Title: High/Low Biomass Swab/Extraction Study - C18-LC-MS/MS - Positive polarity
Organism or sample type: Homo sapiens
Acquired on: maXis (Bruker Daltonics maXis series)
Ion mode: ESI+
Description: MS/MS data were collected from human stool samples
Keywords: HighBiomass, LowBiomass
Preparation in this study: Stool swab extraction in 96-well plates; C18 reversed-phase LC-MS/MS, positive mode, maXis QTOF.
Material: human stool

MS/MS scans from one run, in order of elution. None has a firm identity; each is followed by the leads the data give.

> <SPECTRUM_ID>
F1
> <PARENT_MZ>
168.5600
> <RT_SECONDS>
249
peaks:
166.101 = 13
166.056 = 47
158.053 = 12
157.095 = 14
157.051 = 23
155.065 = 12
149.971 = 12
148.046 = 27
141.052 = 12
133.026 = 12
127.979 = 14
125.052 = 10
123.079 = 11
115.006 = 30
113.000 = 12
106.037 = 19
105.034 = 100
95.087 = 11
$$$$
No formula scored well. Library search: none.

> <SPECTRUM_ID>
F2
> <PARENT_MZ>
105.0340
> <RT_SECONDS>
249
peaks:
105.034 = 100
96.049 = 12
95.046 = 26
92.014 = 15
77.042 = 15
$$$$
C7H5O+; most likely C7H4O as [M+H]+. No structure assigned.

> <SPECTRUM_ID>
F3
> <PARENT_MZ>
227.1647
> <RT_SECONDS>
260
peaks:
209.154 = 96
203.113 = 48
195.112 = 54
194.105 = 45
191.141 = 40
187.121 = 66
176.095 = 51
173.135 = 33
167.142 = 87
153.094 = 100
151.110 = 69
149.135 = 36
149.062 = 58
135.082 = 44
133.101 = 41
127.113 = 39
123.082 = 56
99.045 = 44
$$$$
Neutral losses: H2O to 209.154, C2H4O2 to 167.142. Fragments: 209.154 C13H21O2+, 167.142 C11H19O+, 123.082 C8H11O+. Ion formula probably C13H23O3+. Much of the strong signal is not assigned to this ion.

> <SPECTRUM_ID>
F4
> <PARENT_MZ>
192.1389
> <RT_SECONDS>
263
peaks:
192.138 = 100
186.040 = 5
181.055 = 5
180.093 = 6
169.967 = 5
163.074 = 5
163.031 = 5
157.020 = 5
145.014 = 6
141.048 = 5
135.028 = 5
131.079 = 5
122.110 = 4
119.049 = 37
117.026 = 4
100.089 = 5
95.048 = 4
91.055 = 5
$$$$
C12H18NO+; most likely C12H17NO as [M+H]+. No structure assigned.

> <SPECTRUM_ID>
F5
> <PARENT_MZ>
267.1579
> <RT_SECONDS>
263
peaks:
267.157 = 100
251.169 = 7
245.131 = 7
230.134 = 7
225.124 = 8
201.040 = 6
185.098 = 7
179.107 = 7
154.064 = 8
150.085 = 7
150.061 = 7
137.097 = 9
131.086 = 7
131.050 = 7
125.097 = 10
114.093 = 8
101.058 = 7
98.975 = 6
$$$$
Ion formula probably C15H23O4+. A better scan would help confirm this.

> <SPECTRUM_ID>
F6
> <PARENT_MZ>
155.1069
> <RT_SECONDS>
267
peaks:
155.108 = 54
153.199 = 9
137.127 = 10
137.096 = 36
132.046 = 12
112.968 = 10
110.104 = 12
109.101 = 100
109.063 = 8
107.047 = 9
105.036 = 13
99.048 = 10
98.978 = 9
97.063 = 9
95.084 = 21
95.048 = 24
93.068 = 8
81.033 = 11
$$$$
Neutral losses: H2O to 137.096, CH2O2 to 109.101. C9H15O2+; most likely C9H14O2 as [M+H]+. No structure assigned. A better scan would help confirm this. Estimated probability 0.91.
Ranked candidates for C9H14O2 [M+H]+: 4-methyl-2-propan-2-yl-2,3-dihydropyran-6-one, CC1=CC(=O)OC(C(C)C)C1 (0.34) | 2-nonen-4-olide, CCCCCC1C=CC(=O)O1 (0.14) | 2-butan-2-yl-2,3-dihydropyran-6-one, CCC(C)C1CC=CC(=O)O1 (0.03) | 2-butyl-3-methyl-2H-furan-5-one, CCCCC1OC(=O)C=C1C (0.03) | 2-(3-methylcyclohexen-1-yl)acetic acid, CC1C=C(CC(=O)O)CCC1 (0.03) | other (0.43)

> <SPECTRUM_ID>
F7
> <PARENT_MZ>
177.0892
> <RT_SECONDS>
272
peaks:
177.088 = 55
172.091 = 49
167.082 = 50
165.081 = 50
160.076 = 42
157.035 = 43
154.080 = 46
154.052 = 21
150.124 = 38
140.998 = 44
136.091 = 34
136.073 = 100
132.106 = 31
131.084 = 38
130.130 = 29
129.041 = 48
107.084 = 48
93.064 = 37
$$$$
Neutral losses: CH2O2 to 131.084. Ion formula probably C9H14NaO2+. This ion alone may not settle the call. Much of the strong signal is not assigned to this ion.

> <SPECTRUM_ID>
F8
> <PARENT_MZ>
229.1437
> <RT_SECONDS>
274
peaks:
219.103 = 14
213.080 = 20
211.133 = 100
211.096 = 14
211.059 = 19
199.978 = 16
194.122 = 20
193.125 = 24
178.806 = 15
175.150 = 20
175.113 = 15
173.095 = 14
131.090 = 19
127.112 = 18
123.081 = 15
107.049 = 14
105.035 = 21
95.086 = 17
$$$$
Neutral losses: H2O to 211.133, 3 H2O to 175.113. Assigned ions: 211.133 C12H19O3+, 127.112 C8H15O+, 95.086 C7H11+. Ion formula probably C12H21O4+. Much of the strong signal is not assigned to this ion.
